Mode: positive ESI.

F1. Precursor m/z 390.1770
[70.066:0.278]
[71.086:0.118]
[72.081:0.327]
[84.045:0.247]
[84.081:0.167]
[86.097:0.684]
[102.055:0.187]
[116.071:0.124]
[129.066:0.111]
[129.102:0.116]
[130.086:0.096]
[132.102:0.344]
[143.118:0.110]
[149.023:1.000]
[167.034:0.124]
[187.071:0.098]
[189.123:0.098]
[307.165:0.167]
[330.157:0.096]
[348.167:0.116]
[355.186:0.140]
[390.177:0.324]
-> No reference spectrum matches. Formula: undetermined. Precursor loses C2H2O to 348.167. Small ions: 116.071 C5H10NO2+, 102.055 C4H8NO2+, 86.097 C5H12N+, 84.081 C5H10N+, 84.045 C4H6NO+, 72.081 C4H10N+, 71.086 C5H11+, 70.066 C4H8N+. Possible markers: 86.097 (leucine or isoleucine immonium), 84.081 (lysine or pipecolate immonium), 84.045 (glutamate or glutamine fragment). Retention 1.3 min.

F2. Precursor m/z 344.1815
[70.065:1.000] C4H8N+
[71.069:0.040]
[72.081:0.123] C4H10N+
[84.081:0.076] C5H10N+
[86.097:0.506] C5H12N+
[88.039:0.098] C3H6NO2+
[116.071:0.061] C5H10NO2+
[125.071:0.064] C6H9N2O+
[132.102:0.100] C6H14NO2+
[167.082:0.082] C8H11N2O2+
[185.092:0.551] C8H13N2O3+
[186.096:0.042]
[196.061:0.067] C9H10NO4+
[200.140:0.096] C9H18N3O2+
[213.087:0.259] C9H13N2O4+
[228.135:0.045] C10H18N3O3+
[229.155:0.401] C11H21N2O3+
[230.158:0.054]
[239.139:0.075] C12H19N2O3+
[267.134:0.070] C13H19N2O4+ (C2H7NO2 lost)
[309.144:0.082] C15H21N2O5+ (H2O + NH3 lost)
[344.182:0.100] C15H26N3O6+ precursor
-> Tentatively Asp-Pro-Ile, CCC(C)C(NC(=O)C1CCCN1C(=O)C(N)CC(=O)O)C(=O)O or a related isomer (C15H25N3O6, [M+H]+). (p = 0.52). Retention 1.3 min.
Candidates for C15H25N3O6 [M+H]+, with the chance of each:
  Asp-Pro-Ile, CCC(C)C(NC(=O)C1CCCN1C(=O)C(N)CC(=O)O)C(=O)O: 0.24
  Asp-Pro-Leu, CC(C)CC(NC(=O)C1CCCN1C(=O)C(N)CC(=O)O)C(=O)O: 0.16
  none of these: 0.60

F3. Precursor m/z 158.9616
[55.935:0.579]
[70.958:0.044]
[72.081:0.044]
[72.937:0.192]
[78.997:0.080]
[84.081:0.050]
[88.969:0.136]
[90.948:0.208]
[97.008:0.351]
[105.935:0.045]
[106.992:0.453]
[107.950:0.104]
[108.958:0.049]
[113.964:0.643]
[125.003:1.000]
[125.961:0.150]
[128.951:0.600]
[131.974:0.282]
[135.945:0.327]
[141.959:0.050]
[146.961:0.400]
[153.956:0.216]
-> Reads as inorganic or metal-containing ion. (p = 0.80). Retention 1.3 min.

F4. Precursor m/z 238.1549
[70.066:0.061] C4H8N+
[72.081:0.362] C4H10N+
[84.045:0.029]
[84.081:0.071] C5H10N+
[86.097:0.092] C5H12N+
[107.049:0.031]
[114.091:0.034]
[120.081:0.461] C8H10N+
[121.084:0.040]
[125.071:0.165] C6H9N2O+
[137.107:0.074] C8H13N2+
[138.091:0.054] C8H12NO+
[148.112:0.039]
[149.071:0.052] C8H9N2O+ (C4H11NO lost)
[178.134:0.070] C10H16N3+ (C2H4O2 lost)
[179.118:0.144] C10H15N2O+ (C2H5NO lost)
[192.101:0.037]
[196.145:1.000] C10H18N3O+ (C2H2O lost)
[197.148:0.123]
[213.923:0.033]
[220.145:0.080] C12H18N3O+ (H2O lost)
[238.156:0.244] C12H20N3O2+ precursor
-> C12H20N3O2+; most likely C12H19N3O2 as [M+H]+. No structure assigned. (p = 0.79). Retention 1.2 min.

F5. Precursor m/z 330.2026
[60.045:0.070] C2H6NO+
[70.065:1.000] C4H8N+
[72.081:0.536] C4H10N+
[74.060:0.176] C3H8NO+
[84.045:0.187] C4H6NO+
[84.081:0.426] C5H10N+
[86.097:0.803] C5H12N+
[101.071:0.071] C4H9N2O+
[110.071:0.124] C5H8N3+
[116.071:0.304] C5H10NO2+
[129.102:0.156] C6H13N2O+
[130.086:0.135] C6H12NO2+
[132.102:0.127] C6H14NO2+
[143.118:0.076] C7H15N2O+
[147.113:0.090] C6H15N2O2+
[155.082:0.088] C7H11N2O2+
[171.113:0.199] C8H15N2O2+
[199.108:0.180] C9H15N2O3+
[217.118:0.127] C9H17N2O4+
[229.155:0.478] C11H21N2O3+
[266.113:0.078]
[330.202:0.218] C15H28N3O5+ precursor
-> C15H28N3O5+; most likely C15H27N3O5 as [M+H]+. No structure assigned. (p = 0.95). Retention 1.2 min.
Candidates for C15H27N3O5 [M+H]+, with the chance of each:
  Thr-Ile-Pro, CCC(C)C(NC(=O)C(N)C(C)O)C(=O)N1CCCC1C(=O)O: 0.18
  Thr-Pro-Ile, CCC(C)C(NC(=O)C1CCCN1C(=O)C(N)C(C)O)C(=O)O: 0.04
  none of these: 0.78

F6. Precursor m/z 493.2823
[70.065:0.074] C4H8N+
[72.081:0.067] C4H10N+
[84.081:0.148] C5H10N+
[86.097:0.041] C5H12N+
[98.096:0.117] C6H12N+
[100.076:0.050] C5H10NO+
[112.112:0.312] C7H14N+
[129.139:0.229] C7H17N2+
[155.118:0.227] C8H15N2O+
[198.160:0.104] C10H20N3O+
[212.176:0.109] C11H22N3O+
[229.202:0.079] C11H25N4O+
[240.171:0.101] C12H22N3O2+
[251.070:0.099] C16H11O3+
[251.106:0.045] C17H15O2+
[265.085:0.128] C17H13O3+
[322.144:0.053] C20H20NO3+
[348.123:0.047] C21H18NO4+
[464.254:0.111] C27H34N3O4+ (CH3N lost)
[465.257:0.044]
[476.255:0.081] C28H34N3O4+ (NH3 lost)
[493.281:1.000] C28H37N4O4+ precursor
-> Tentatively O=C1CC2NCCCNCCCCN(CCCN1)C(=O)C1c3c(cccc32)OC1c1ccc(O)cc1 or a related isomer (C28H36N4O4, [M+H]+). (p = 0.51). Retention 1.3 min.
Candidates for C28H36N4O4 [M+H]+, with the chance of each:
  O=C1C2c3cc(ccc3OC2c2ccc(O)cc2)C2CC(O)=NCCCN1CCCCNCCCN2: 0.30
  O=C1CC2NCCCNCCCCN(CCCN1)C(=O)C1c3c(cccc32)OC1c1ccc(O)cc1: 0.18
  O=C1CC2NCCCNCCCCN(CCCN1)C(=O)C=Cc1ccc(O)c(c1)Oc1ccc2cc1: 0.08
  none of these: 0.44

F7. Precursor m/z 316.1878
[60.045:0.090] C2H6NO+
[70.065:0.673] C4H8N+
[72.081:0.294] C4H10N+
[84.045:0.099] C4H6NO+
[84.081:0.244] C5H10N+
[84.960:0.055]
[86.097:1.000] C5H12N+
[110.071:0.074] C5H8N3+
[114.066:0.068] C4H8N3O+
[116.071:0.188] C5H10NO2+
[129.102:0.131] C6H13N2O+
[130.086:0.089] C6H12NO2+
[143.118:0.083] C7H15N2O+
[147.113:0.102] C6H15N2O2+
[157.097:0.297] C7H13N2O2+
[173.129:0.097] C8H17N2O2+
[175.119:0.086]
[185.092:0.181] C8H13N2O3+
[229.155:0.247] C11H21N2O3+ (C3H5NO2 lost)
[264.018:0.063]
[299.102:0.078]
[316.184:0.066] C14H26N3O5+ precursor
-> C14H26N3O5+; most likely C14H25N3O5 as [M+H]+. No structure assigned. This scan alone may not settle the call. (p = 0.72). Retention 1.2 min.
Candidates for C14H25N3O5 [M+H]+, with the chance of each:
  Ser-Pro-Ile, CCC(C)C(NC(=O)C1CCCN1C(=O)C(N)CO)C(=O)O: 0.40
  Ser-Pro-Leu, CC(C)CC(NC(=O)C1CCCN1C(=O)C(N)CO)C(=O)O: 0.07
  none of these: 0.53

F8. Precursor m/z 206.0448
[67.055:0.026]
[70.065:0.028]
[84.081:0.049]
[91.054:0.035]
[105.070:0.050]
[108.045:0.060] C6H6NO+ (C4H2O3 lost)
[118.065:0.032]
[119.086:0.121]
[120.081:0.041]
[129.055:0.031]
[129.070:0.038]
[143.085:0.062]
[144.081:0.036]
[146.060:0.206]
[147.081:0.188]
[161.096:0.031]
[178.050:0.999] C9H8NO3+ (CO lost)
[179.053:0.097]
[188.071:0.289]
[189.074:0.035]
[189.091:0.040]
[206.045:1.000] C10H8NO4+ precursor
-> Likely xanthurenic acid, O=C(O)c1cc(O)c2cccc(O)c2n1 (C10H7NO4, [M+H]+). (p = 0.88). Retention 1.2 min.
Candidates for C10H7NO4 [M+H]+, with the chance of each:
  xanthurenic acid, O=C(O)c1cc(O)c2cccc(O)c2n1: 0.88
  none of these: 0.12

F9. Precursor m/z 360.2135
[69.070:0.033]
[70.066:0.076] C4H8N+
[72.081:0.069] C4H10N+
[84.081:0.084] C5H10N+
[86.097:1.000] C5H12N+
[87.100:0.057]
[102.091:0.150] C5H12NO+
[116.071:0.082] C5H10NO2+
[123.117:0.039]
[129.102:0.090] C6H13N2O+
[147.113:0.033]
[164.107:0.059] C10H14NO+
[182.117:0.032]
[199.181:0.287] C11H23N2O+
[200.128:0.323] C10H18NO3+
[200.184:0.034]
[218.139:0.055] C10H20NO4+
[227.176:0.109] C12H23N2O2+
[247.129:0.068] C10H19N2O5+
[307.165:0.182] C16H23N2O4+ (2 H2O + NH3 lost)
[325.176:0.110] C16H25N2O5+ (H2O + NH3 lost)
[343.187:0.063] C16H27N2O6+ (NH3 lost)
-> Tentatively Leu-Leu-Asp, CC(C)CC(N)C(=O)NC(CC(C)C)C(=O)NC(CC(=O)O)C(=O)O or a related isomer (C16H29N3O6, [M+H]+). (p = 0.51). Retention 1.4 min.
Candidates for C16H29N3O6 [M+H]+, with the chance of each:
  Leu-Leu-Asp, CC(C)CC(N)C(=O)NC(CC(C)C)C(=O)NC(CC(=O)O)C(=O)O: 0.30
  Leu-Ile-Asp, CCC(C)C(NC(=O)C(N)CC(C)C)C(=O)NC(CC(=O)O)C(=O)O: 0.07
  Ile-Leu-Asp, CCC(C)C(N)C(=O)NC(CC(C)C)C(=O)NC(CC(=O)O)C(=O)O: 0.05
  Ile-Ile-Asp, CCC(C)C(N)C(=O)NC(C(=O)NC(CC(=O)O)C(=O)O)C(C)CC: 0.05
  none of these: 0.53

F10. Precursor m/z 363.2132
[70.065:0.103] C4H8N+
[72.081:0.243] C4H10N+
[84.081:0.116] C5H10N+
[86.097:0.308] C5H12N+
[104.053:0.105]
[132.102:0.085] C6H14NO2+
[150.091:0.346] C9H12NO+
[152.107:0.104] C9H14NO+
[164.107:0.152] C10H14NO+
[170.093:0.073]
[186.113:0.287] C9H16NO3+
[200.128:0.119] C10H18NO3+
[203.102:0.118] C8H15N2O4+
[204.123:0.088] C9H18NO4+
[217.137:0.145]
[231.170:0.095] C11H23N2O3+
[263.175:0.135] C15H23N2O2+
[281.186:0.069] C15H25N2O3+ (CH6O4 lost)
[309.180:1.000] C16H25N2O4+ (3 H2O lost)
[310.184:0.188]
[327.192:0.088] C16H27N2O5+ (2 H2O lost)
[345.203:0.104] C16H29N2O6+ (H2O lost)
-> C16H31N2O7+; most likely C16H30N2O7 as [M+H]+. No structure assigned. (p = 0.82). Retention 1.2 min.

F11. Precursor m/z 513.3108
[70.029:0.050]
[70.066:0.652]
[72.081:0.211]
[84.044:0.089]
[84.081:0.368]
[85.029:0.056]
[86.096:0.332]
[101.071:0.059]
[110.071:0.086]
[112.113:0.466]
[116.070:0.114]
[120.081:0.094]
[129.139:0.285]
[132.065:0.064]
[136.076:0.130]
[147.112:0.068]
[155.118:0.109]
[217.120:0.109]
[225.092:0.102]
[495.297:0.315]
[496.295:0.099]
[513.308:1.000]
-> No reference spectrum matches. Tentative formulas, best first: C25H45N4O5S+ (score 0.26, explains 89%). Small ions: 147.112 C6H15N2O2+, 136.076 C8H10NO+, 132.065 C5H10NO3+, 129.139 C7H17N2+, 120.081 C8H10N+, 116.070 C5H10NO2+, 112.113 C7H14N+, 101.071 C4H9N2O+, 86.096 C5H12N+, 85.029 C4H5O2+, 84.081 C5H10N+, 84.044 C4H6NO+, 72.081 C4H10N+, 70.066 C4H8N+, 70.029 C3H4NO+. Possible markers: 136.076 (tyrosine immonium), 86.096 (leucine or isoleucine immonium), 84.081 (lysine or pipecolate immonium). Retention 1.3 min.

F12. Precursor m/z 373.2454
[70.066:0.079] C4H8N+
[72.081:0.087] C4H10N+
[84.045:0.075] C4H6NO+
[84.081:0.071] C5H10N+
[86.097:1.000] C5H12N+
[87.100:0.039]
[101.071:0.055] C4H9N2O+
[116.071:0.030]
[129.102:0.033]
[130.050:0.441] C5H8NO3+
[130.086:0.034]
[131.054:0.023]
[147.077:0.807] C5H11N2O3+
[147.113:0.038]
[148.061:0.020]
[148.080:0.040]
[185.165:0.020]
[199.181:0.343] C11H23N2O+
[200.184:0.035]
[227.176:0.099] C12H23N2O2+
[260.160:0.099] C11H22N3O4+
-> Tentatively Ile-Ile-Gln, CCC(C)C(N)C(=O)NC(C(=O)NC(CCC(N)=O)C(=O)O)C(C)CC or a related isomer (C17H32N4O5, [M+H]+). Class: Polypeptides. (p = 0.52). Retention 1.2 min.
Candidates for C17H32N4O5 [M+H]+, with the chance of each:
  Ile-Ile-Gln, CCC(C)C(N)C(=O)NC(C(=O)NC(CCC(N)=O)C(=O)O)C(C)CC: 0.12
  Ile-Leu-Gln, CCC(C)C(N)C(=O)NC(CC(C)C)C(=O)NC(CCC(N)=O)C(=O)O: 0.04
  Leu-Leu-Gln, CC(C)CC(N)C(=O)NC(CC(C)C)C(=O)NC(CCC(N)=O)C(=O)O: 0.03
  none of these: 0.81

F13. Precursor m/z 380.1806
[55.055:0.029]
[70.065:0.112] C4H8N+
[72.081:0.540] C4H10N+
[73.085:0.027]
[74.060:0.065] C3H8NO+
[84.045:0.047] C4H6NO+
[84.081:0.091] C5H10N+
[86.097:0.185] C5H12N+
[101.071:0.039]
[110.071:0.033]
[116.071:0.064] C5H10NO2+
[120.081:1.000] C8H10N+
[121.084:0.077]
[129.066:0.042] C5H9N2O2+
[129.102:0.029]
[130.086:0.042] C6H12NO2+
[147.113:0.028]
[216.098:0.046] C8H14N3O4+
[219.150:0.523] C13H19N2O+
[220.153:0.077]
[247.144:0.140] C14H19N2O2+
[281.114:0.082] C13H17N2O5+ (C5H9NO lost)
-> Tentatively Val-Phe-Asp, CC(C)C(N)C(=O)NC(Cc1ccccc1)C(=O)NC(CC(=O)O)C(=O)O or a related isomer (C18H25N3O6, [M+H]+). (p = 0.62). Retention 1.3 min.
Candidates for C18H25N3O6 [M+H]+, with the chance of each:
  Val-Phe-Asp, CC(C)C(N)C(=O)NC(Cc1ccccc1)C(=O)NC(CC(=O)O)C(=O)O: 0.62
  none of these: 0.38

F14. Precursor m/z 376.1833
[70.029:0.129] C3H4NO+
[70.065:0.968] C4H8N+
[72.081:0.349] C4H10N+
[84.045:0.134] C4H6NO+
[84.081:0.363] C5H10N+
[86.097:1.000] C5H12N+
[87.100:0.155]
[88.040:0.138] C3H6NO2+
[102.055:0.124] C4H8NO2+
[116.071:0.326] C5H10NO2+
[120.081:0.106] C8H10N+
[129.102:0.149] C6H13N2O+
[130.050:0.146] C5H8NO3+
[130.086:0.124] C6H12NO2+
[132.102:0.110] C6H14NO2+
[136.076:0.493] C8H10NO+
[147.076:0.108] C5H11N2O3+
[184.073:0.117] C10H11NNaO+
[201.123:0.119] C9H17N2O3+
[213.124:0.302] C10H17N2O3+
[233.129:0.284]
[261.123:0.153] C14H17N2O3+
-> Ion formula probably C17H27N3NaO5+. This ion alone may not settle the call. (p = 0.58). Retention 1.3 min.

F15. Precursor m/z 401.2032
[70.066:1.000] C4H8N+
[72.081:0.837] C4H10N+
[74.060:0.120] C3H8NO+
[84.045:0.180] C4H6NO+
[84.081:0.320] C5H10N+
[86.097:0.687] C5H12N+
[101.071:0.070] C4H9N2O+
[102.055:0.119] C4H8NO2+
[110.071:0.435] C5H8N3+
[116.071:0.806] C5H10NO2+
[129.102:0.215] C6H13N2O+
[130.086:0.070] C6H12NO2+
[140.069:0.067]
[169.061:0.070] C7H9N2O3+
[173.093:0.155] C7H13N2O3+
[175.119:0.058] C6H15N4O2+
[187.072:0.390] C7H11N2O4+
[187.108:0.172] C8H15N2O3+
[187.144:0.234] C9H19N2O2+
[215.139:0.312] C10H19N2O3+
[257.140:0.133]
[286.140:0.122] C12H20N3O5+
-> C17H29N4O7+; most likely C17H28N4O7 as [M+H]+. No structure assigned. (p = 0.89). Retention 1.1 min.

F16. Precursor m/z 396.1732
[60.045:0.070] C2H6NO+
[70.066:0.149] C4H8N+
[72.081:0.240] C4H10N+
[74.060:0.057] C3H8NO+
[84.045:0.083] C4H6NO+
[84.081:0.156] C5H10N+
[86.097:0.278] C5H12N+
[102.055:0.138] C4H8NO2+
[116.071:0.087] C5H10NO2+
[120.081:1.000] C8H10N+
[121.085:0.095]
[128.107:0.117] C7H14NO+
[129.102:0.060] C6H13N2O+
[136.076:0.310] C8H10NO+
[182.082:0.053] C9H12NO3+
[186.092:0.115] C12H12NO+
[187.108:0.121] C8H15N2O3+
[213.087:0.087]
[231.097:0.091] C9H15N2O5+
[249.124:0.382] C13H17N2O3+
[249.159:0.115]
[277.117:0.211]
-> Ion formula probably C16H27N3NaO7+. This ion alone may not settle the call. (p = 0.53). Retention 1.3 min.

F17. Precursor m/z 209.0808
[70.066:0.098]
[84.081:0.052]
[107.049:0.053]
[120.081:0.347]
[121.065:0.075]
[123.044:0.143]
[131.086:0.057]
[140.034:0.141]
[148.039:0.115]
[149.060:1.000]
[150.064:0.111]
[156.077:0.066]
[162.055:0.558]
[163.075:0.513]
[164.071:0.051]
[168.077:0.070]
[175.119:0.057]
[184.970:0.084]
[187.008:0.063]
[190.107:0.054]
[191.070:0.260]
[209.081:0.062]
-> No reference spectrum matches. Formula: undetermined. Precursor loses H2O to 191.070, CH2O2 to 163.075, C2H4O2 to 149.060. Small ions: 140.034 C6H6NO3+, 131.086 C10H11+, 70.066 C4H8N+. Retention 1.2 min.

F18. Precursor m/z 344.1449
[70.029:0.238] C3H4NO+
[70.066:0.229] C4H8N+
[72.081:0.495] C4H10N+
[84.081:0.124] C5H10N+
[86.097:1.000] C5H12N+
[87.100:0.054]
[116.070:0.062] C5H10NO2+
[129.102:0.078] C6H13N2O+
[130.086:0.073] C6H12NO2+
[132.102:0.208] C6H14NO2+
[136.076:0.088] C8H10NO+
[139.050:0.048] C6H7N2O2+
[143.082:0.046] C6H11N2O2+
[157.061:0.081] C6H9N2O3+
[183.113:0.053] C9H15N2O2+
[185.056:0.189] C7H9N2O4+
[211.109:0.040] C10H15N2O3+
[212.105:0.045]
[213.051:0.121] C8H9N2O5+
[228.135:0.049]
[298.140:0.286] C13H20N3O5+ (CH2O2 lost)
[299.143:0.045]
-> Ion formula probably C14H22N3O7+. This scan alone may not settle the call. (p = 0.81). Retention 1.1 min.

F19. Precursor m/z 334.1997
[70.066:0.483] C4H8N+
[72.081:0.415] C4H10N+
[74.060:0.505] C3H8NO+
[84.045:0.167] C4H6NO+
[84.081:0.508] C5H10N+
[86.097:1.000] C5H12N+
[102.055:0.141] C4H8NO2+
[110.071:0.185] C5H8N3+
[112.076:0.185] C6H10NO+
[114.066:0.168] C4H8N3O+
[116.071:0.287] C5H10NO2+
[123.044:0.240] C7H7O2+
[129.102:0.175] C6H13N2O+
[130.086:0.988] C6H12NO2+
[132.102:0.145] C6H14NO2+
[136.076:0.300] C8H10NO+
[147.113:0.140] C6H15N2O2+
[157.097:0.345] C7H13N2O2+
[175.108:0.711] C7H15N2O3+
[203.103:0.680] C8H15N2O4+
[233.150:0.152] C10H21N2O4+
[272.161:0.235] C12H22N3O4+ (C2H6O2 lost)
-> Tentatively Thr-Thr-Leu, CC(C)CC(NC(=O)C(NC(=O)C(N)C(C)O)C(C)O)C(=O)O or a related isomer (C14H27N3O6, [M+H]+). (p = 0.51). Retention 1.2 min.
Candidates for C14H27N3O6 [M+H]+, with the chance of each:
  Thr-Thr-Leu, CC(C)CC(NC(=O)C(NC(=O)C(N)C(C)O)C(C)O)C(=O)O: 0.15
  Thr-Thr-Ile, CCC(C)C(NC(=O)C(NC(=O)C(N)C(C)O)C(C)O)C(=O)O: 0.11
  none of these: 0.74

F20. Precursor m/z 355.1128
[69.034:0.151] C4H5O+
[70.066:0.156] C4H8N+
[71.050:0.119] C4H7O+
[72.081:0.077] C4H10N+
[74.060:0.085] C3H8NO+
[81.034:0.280] C5H5O+
[84.081:0.146] C5H10N+
[86.097:0.209] C5H12N+
[99.044:0.158] C5H7O2+
[110.071:0.118]
[116.071:0.257] C5H10NO2+
[120.081:0.138] C8H10N+
[143.081:0.091] C6H11N2O2+
[161.092:0.095] C6H13N2O3+
[166.086:0.085] C9H12NO2+
[189.087:0.091] C7H13N2O4+
[208.098:0.075] C11H14NO3+
[221.056:1.000] C10H9N2O4+
[222.059:0.108]
[337.103:0.410] C15H17N2O7+ (H2O lost)
[338.107:0.082]
[355.111:0.066] C15H19N2O8+ precursor
-> C15H19N2O8+; most likely C15H18N2O8 as [M+H]+. No structure assigned. This scan alone may not settle the call. (p = 0.84). Retention 1.2 min.

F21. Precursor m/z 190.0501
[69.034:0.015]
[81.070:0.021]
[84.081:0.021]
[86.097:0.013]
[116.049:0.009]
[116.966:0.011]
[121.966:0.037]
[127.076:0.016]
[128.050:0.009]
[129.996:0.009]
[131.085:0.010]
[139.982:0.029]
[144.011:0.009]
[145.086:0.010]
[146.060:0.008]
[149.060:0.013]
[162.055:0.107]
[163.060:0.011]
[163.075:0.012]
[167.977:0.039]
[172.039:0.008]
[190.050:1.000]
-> Composition C10H8NO3+; not identified further. This scan alone may not settle the call. Retention 1.3 min.

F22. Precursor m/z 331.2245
[70.066:0.183] C4H8N+
[72.081:0.182] C4H10N+
[74.060:0.047] C3H8NO+
[84.045:0.069] C4H6NO+
[84.081:0.861] C5H10N+
[85.084:0.043]
[86.097:1.000] C5H12N+
[116.071:0.230] C5H10NO2+
[118.086:0.042] C5H12NO2+
[120.081:0.060] C8H10N+
[129.102:0.056] C6H13N2O+
[130.086:0.788] C6H12NO2+
[131.090:0.049]
[147.113:0.049] C6H15N2O2+
[187.144:0.118] C9H19N2O2+
[199.181:0.335] C11H23N2O+
[201.123:0.040]
[215.140:0.052] C10H19N2O3+
[227.176:0.109] C12H23N2O2+
[266.114:0.056]
[268.190:0.128] C15H26NO3+ (CH5NO2 lost)
[331.223:0.492] C16H31N2O5+ precursor
-> Ion formula probably C16H31N2O5+. This scan alone may not settle the call. (p = 0.64). Retention 1.3 min.

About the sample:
Species: Mus musculus
Mass spectrometer: Q Exactive
Preparation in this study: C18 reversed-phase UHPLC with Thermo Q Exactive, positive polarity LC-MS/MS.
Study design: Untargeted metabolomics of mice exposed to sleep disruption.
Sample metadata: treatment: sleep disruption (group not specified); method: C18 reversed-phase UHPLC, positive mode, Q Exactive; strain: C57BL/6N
Study: ONR MouseStudy
Repository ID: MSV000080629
